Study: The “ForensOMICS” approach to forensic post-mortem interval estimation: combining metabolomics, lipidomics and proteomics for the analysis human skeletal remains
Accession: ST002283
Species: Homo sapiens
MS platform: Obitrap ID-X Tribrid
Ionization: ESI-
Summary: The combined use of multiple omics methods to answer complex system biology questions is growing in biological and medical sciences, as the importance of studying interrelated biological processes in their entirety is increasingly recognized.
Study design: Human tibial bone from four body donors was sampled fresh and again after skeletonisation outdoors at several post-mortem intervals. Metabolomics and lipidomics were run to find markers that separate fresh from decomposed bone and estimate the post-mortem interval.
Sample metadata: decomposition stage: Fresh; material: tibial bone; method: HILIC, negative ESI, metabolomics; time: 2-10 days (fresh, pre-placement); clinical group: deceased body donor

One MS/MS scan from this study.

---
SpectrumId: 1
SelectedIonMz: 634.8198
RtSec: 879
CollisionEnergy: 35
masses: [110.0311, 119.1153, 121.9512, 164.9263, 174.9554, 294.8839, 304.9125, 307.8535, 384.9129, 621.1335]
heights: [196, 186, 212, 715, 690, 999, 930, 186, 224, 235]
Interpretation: Likely inorganic or metal-containing ion.
